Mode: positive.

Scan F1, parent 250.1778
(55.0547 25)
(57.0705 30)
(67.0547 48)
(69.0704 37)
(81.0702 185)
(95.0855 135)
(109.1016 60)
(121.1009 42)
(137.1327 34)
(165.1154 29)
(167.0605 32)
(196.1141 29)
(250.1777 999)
Ion C13H25NNaO2+, likely [M+Na]+ of C13H25NO2; structure open. This ion alone may not settle the call. (p = 0.80). Eluted at 8.2 min.
Peaks: 55.0547 C4H7+ (loss of C9H18NNaO2) | 57.0705 C4H9+ (loss of C9H16NNaO2) | 67.0547 C5H7+ (loss of C8H18NNaO2) | 69.0704 C5H9+ (loss of C8H16NNaO2) | 81.0702 C6H9+ (loss of C7H16NNaO2) | 95.0855 C7H11+ (loss of C6H14NNaO2) | 109.1016 C8H13+ (loss of C5H12NNaO2) | 121.1009 C9H13+ (loss of C4H12NNaO2) | 137.1327 C10H17+ (loss of C3H8NNaO2) | 250.1777 precursor

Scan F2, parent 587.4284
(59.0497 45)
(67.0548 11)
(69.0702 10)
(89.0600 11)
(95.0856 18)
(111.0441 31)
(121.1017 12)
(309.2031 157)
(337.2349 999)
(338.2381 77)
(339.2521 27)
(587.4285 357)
Best ion formula, uncertain: C34H60NaO6+. (p = 0.53). Eluted at 8.2 min.
Peaks: 59.0497 C3H7O+ | 309.2031 C16H30NaO4+ | 337.2349 C18H34NaO4+ | 587.4285 precursor

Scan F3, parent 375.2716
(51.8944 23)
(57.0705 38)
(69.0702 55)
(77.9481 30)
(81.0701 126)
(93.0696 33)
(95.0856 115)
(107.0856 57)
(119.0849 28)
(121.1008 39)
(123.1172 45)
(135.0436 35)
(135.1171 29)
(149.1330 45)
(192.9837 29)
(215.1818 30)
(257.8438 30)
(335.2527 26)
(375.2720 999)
By mass alone: 149.1330 C11H17+, 135.1171 C10H15+, 123.1172 C9H15+, 121.1008 C9H13+, 107.0856 C8H11+, 95.0856 C7H11+, 93.0696 C7H9+, 81.0701 C6H9+, 69.0702 C5H9+, 57.0705 C4H9+. Tentative formulas, best first: C24H39OS+, score 0.08. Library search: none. Eluted at 8.2 min.

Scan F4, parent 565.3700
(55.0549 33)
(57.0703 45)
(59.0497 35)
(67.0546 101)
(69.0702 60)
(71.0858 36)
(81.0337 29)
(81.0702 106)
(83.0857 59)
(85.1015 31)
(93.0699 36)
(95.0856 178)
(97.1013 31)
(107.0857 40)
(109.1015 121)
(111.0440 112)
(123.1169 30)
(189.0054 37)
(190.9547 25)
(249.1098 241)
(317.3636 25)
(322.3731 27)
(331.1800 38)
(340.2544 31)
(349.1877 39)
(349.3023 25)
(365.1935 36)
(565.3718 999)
Best ion formula, uncertain: C30H54NaO8+. (p = 0.53). Eluted at 8.3 min.
Peaks: 55.0549 C4H7+ | 57.0703 C4H9+ | 59.0497 C3H7O+ | 67.0546 C5H7+ | 69.0702 C5H9+ | 71.0858 C5H11+ | 81.0337 C5H5O+ | 81.0702 C6H9+ | 83.0857 C6H11+ | 85.1015 C6H13+ | 93.0699 C7H9+ | 95.0856 C7H11+ | 97.1013 C7H13+ | 107.0857 C8H11+ | 109.1015 C8H13+ | 111.0440 C6H7O2+ | 123.1169 C9H15+ | 249.1098 C12H18NaO4+ | 365.1935 C18H30NaO6+ | 565.3718 precursor

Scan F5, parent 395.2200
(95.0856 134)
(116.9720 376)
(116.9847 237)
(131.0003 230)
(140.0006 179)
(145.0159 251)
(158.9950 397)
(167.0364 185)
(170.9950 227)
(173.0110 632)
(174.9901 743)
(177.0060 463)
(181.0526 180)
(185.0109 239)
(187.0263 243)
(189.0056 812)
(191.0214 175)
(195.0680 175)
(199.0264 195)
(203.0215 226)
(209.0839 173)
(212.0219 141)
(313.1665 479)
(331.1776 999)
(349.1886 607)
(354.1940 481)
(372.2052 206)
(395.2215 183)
By mass alone: 95.0856 C7H11+. No formula scored well. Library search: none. Eluted at 8.3 min.

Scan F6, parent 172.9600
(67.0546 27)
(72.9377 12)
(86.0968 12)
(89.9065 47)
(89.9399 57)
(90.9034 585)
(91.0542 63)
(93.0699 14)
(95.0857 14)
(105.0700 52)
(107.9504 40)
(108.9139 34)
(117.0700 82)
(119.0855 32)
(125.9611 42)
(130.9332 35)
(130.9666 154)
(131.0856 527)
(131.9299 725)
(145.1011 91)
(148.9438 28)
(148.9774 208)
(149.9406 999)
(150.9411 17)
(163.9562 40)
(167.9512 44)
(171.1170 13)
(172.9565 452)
Reads as inorganic or metal-containing ion. A better scan would help confirm this. (p = 0.78). Eluted at 8.3 min.

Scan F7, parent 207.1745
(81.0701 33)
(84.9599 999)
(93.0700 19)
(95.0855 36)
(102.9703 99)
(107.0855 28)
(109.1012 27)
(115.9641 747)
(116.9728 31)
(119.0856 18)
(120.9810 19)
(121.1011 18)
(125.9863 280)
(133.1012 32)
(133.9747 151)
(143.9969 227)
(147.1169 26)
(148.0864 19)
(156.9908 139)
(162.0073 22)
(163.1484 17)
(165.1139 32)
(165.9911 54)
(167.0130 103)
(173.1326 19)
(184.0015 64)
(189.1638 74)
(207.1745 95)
Best ion formula, uncertain: C14H23O+. The call may need more than this one scan. Much of the strong signal is not assigned to this ion. Eluted at 8.3 min.

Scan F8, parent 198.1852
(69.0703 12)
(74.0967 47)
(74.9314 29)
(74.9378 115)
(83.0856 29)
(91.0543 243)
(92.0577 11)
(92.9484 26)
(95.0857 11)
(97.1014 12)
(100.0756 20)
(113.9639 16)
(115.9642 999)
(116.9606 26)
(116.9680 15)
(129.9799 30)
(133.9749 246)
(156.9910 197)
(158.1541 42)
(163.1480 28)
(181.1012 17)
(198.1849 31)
The ion is C12H24NO+. A better scan would help confirm this. Much of the strong signal is not assigned to this ion. Eluted at 8.3 min.

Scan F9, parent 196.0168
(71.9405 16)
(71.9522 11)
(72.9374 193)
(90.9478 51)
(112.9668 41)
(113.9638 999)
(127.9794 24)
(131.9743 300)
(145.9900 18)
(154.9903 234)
Reads as inorganic or metal-containing ion. (p = 0.80). Eluted at 8.3 min.

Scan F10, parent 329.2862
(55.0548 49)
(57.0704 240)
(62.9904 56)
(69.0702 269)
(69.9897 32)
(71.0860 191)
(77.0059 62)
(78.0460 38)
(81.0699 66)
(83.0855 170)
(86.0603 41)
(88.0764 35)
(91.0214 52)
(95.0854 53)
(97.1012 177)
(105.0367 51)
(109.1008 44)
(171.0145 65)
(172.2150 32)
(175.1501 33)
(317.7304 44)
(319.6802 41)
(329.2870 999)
By mass alone: 109.1008 C8H13+, 97.1012 C7H13+, 95.0854 C7H11+, 88.0764 C4H10NO+, 86.0603 C4H8NO+, 83.0855 C6H11+, 81.0699 C6H9+, 71.0860 C5H11+, 69.0702 C5H9+, 57.0704 C4H9+, 55.0548 C4H7+. No formula scored well. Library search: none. Eluted at 8.3 min.

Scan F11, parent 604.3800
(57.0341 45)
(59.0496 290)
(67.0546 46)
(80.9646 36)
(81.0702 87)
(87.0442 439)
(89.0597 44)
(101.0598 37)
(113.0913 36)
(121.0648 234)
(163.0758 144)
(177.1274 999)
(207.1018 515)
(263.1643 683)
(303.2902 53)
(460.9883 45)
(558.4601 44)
By mass alone: 121.0648 C8H9O+, 87.0442 C4H7O2+, 81.0702 C6H9+, 59.0496 C3H7O+. Tentative formulas, best first: C29H54N3O10+, score 0.16. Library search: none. Eluted at 8.3 min.

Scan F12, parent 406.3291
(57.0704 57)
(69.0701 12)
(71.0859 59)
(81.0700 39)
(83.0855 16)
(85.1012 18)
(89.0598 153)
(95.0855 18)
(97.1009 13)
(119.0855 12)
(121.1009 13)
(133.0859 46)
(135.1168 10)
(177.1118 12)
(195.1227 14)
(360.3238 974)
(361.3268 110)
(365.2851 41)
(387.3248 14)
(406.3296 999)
Best ion formula, uncertain: C23H45NNaO3+. This ion alone may not settle the call. (p = 0.86). Eluted at 8.4 min.
Peaks: 57.0704 C4H9+ | 71.0859 C5H11+ | 81.0700 C6H9+ | 360.3238 C22H43NNaO+ (loss of CH2O2) | 406.3296 precursor

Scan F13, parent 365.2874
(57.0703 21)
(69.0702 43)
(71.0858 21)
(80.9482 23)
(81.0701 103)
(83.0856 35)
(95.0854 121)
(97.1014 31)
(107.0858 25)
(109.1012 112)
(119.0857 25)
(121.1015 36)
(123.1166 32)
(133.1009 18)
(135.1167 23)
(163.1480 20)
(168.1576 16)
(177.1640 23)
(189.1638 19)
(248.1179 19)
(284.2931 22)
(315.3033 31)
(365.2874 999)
By mass alone: 163.1480 C12H19+, 135.1167 C10H15+, 133.1009 C10H13+, 123.1166 C9H15+, 121.1015 C9H13+, 119.0857 C9H11+, 109.1012 C8H13+, 107.0858 C8H11+, 97.1014 C7H13+, 95.0854 C7H11+, 83.0856 C6H11+, 81.0701 C6H9+, 71.0858 C5H11+, 69.0702 C5H9+, 57.0703 C4H9+. Tentative formulas, best first: C23H41OS+, score 0.09. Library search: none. Eluted at 8.4 min.

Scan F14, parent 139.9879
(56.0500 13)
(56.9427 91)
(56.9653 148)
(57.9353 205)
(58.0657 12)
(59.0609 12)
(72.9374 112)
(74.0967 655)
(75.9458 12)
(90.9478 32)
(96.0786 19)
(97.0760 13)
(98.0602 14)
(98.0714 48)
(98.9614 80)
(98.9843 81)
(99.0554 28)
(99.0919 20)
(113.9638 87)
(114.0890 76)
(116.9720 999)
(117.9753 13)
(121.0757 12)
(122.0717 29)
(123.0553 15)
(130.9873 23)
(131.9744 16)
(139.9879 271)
Reads as inorganic or metal-containing ion. A better scan would help confirm this. (p = 0.78). Eluted at 8.4 min.

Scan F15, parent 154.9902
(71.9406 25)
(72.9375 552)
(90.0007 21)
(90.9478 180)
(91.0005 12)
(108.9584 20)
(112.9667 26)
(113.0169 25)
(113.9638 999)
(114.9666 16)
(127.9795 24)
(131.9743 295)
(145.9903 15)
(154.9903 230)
Reads as inorganic or metal-containing ion. (p = 0.80). Eluted at 8.4 min.

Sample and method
Organism or sample type: Mus musculus
Mass spectrometer: Q Exactive
Preparation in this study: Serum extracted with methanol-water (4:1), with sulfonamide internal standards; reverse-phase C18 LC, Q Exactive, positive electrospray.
Sample metadata: treatment: sleep deprivation; strain: C57BL/6N; method: C18 reverse phase, positive mode, Q Exactive; extract: methanol-water (4:1); material: serum
Study: ONR Primary - plasma
